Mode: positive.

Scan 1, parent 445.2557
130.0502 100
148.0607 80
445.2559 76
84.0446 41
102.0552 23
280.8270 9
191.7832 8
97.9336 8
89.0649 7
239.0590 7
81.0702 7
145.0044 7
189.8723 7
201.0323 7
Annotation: The ion is C24H38NaO6+. Another ion of the same compound would help confirm this. Some main peaks are unassigned, so the spectrum may be mixed. RT 253 s.

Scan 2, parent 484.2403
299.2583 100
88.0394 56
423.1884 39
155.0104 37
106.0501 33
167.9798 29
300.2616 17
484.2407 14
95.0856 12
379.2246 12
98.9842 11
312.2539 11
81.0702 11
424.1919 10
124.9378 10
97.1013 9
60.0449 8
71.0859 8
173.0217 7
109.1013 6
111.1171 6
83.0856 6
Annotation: By mass alone: 111.1171 C8H15+, 109.1013 C8H13+, 106.0501 C3H8NO3+, 97.1013 C7H13+, 95.0856 C7H11+, 88.0394 C3H6NO2+, 83.0856 C6H11+, 81.0702 C6H9+, 71.0859 C5H11+, 60.0449 C2H6NO+. Formula: undetermined. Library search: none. RT 295 s.

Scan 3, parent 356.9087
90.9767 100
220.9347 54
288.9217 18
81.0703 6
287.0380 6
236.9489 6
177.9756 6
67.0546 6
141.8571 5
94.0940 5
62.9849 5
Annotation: By mass alone: 81.0703 C6H9+, 67.0546 C5H7+. Formula: undetermined. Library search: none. RT 304 s.

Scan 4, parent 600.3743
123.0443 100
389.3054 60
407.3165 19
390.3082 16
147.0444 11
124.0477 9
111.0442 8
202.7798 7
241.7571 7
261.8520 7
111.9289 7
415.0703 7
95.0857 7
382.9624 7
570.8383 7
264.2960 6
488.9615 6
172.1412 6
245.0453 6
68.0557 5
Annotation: By mass alone: 123.0443 C7H7O2+, 111.0442 C6H7O2+, 95.0857 C7H11+. Formula: undetermined. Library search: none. RT 327 s.

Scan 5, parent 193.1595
135.1172 100 C10H15+ (loss of C3H6O)
89.0598 25
135.0444 24
58.0656 10
60.0449 10
93.0700 9 C7H9+ (loss of C6H12O)
153.1137 9
124.0872 8
119.0493 7
151.0980 7
136.0874 7
111.0920 6
107.0856 6 C8H11+ (loss of C5H10O)
136.1209 5
70.0655 5
133.0862 5
152.1437 4
110.0715 4
112.0872 4
109.0763 3
95.0856 3
59.0495 3
Annotation: Tentative composition C13H21O+. May be an in-source fragment. Confidence 0.66. RT 418 s.

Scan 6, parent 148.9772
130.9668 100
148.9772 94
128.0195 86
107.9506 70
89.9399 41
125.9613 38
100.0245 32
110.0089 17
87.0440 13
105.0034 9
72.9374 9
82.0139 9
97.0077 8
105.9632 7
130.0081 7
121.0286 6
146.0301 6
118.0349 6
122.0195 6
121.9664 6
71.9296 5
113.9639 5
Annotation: Likely inorganic or metal-containing ion. Confidence 0.80. RT 540 s.

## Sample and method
Species: Mus musculus
Acquired on: Q Exactive
Study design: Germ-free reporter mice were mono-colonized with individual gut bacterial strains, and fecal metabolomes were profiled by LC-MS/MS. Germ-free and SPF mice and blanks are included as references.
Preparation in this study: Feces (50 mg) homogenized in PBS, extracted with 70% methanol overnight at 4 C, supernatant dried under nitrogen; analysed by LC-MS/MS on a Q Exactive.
Treatment: mono-colonized with Paraprevotella xylaniphila
Material: feces
Study: Mono-Colonized GF Reporter Mice
MassIVE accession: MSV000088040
